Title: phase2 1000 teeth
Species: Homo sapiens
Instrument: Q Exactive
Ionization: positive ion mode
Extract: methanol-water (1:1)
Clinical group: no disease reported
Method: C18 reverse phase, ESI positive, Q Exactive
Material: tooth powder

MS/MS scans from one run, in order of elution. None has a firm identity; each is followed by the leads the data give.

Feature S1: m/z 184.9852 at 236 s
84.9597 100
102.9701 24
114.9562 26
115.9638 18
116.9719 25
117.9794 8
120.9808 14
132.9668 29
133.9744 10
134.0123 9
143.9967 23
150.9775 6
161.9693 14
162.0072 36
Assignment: Likely inorganic or metal-containing ion.

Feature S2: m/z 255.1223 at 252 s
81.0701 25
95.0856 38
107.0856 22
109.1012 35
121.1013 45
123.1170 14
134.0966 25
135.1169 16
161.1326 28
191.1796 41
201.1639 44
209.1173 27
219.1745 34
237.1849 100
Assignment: Best ion formula, uncertain: C13H19O5+.
Peaks:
- m/z 209.1173 C12H17O3+ (CH2O2 lost)
- m/z 135.1169 C10H15+
- m/z 123.1170 C9H15+
- m/z 121.1013 C9H13+
- m/z 109.1012 C8H13+
- m/z 107.0856 C8H11+
- m/z 95.0856 C7H11+
- m/z 81.0701 C6H9+

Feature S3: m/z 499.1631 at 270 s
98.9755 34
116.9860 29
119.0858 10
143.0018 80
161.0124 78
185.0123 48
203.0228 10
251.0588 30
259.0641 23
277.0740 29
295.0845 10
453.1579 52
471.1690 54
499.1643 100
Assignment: Mass differences fit CO to 471.1690, CH2O2 to 453.1579. Small ions: 119.0858 C9H11+. Formula candidates: C23H33O8P2+, score 0.32. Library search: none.

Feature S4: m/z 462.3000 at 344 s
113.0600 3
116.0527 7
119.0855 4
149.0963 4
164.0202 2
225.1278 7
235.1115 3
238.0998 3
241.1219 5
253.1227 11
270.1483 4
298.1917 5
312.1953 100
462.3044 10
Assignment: Formula candidates: C30H40NO3+, score 0.79. Top candidate: [M+H]+ of C30H39NO3. If C30H40NO3+: peaks explained: 312.1953 C20H26NO2+, 253.1227 C17H17O2+, 241.1219 C16H17O2+, 225.1278 C16H17O+, 119.0855 C9H11+. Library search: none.

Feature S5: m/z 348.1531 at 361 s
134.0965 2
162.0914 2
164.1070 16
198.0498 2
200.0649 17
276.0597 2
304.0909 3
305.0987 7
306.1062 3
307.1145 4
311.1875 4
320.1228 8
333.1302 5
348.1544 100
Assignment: Probably not a sample metabolite as such: calcium adduct ion, CaC17H28N2OS+.
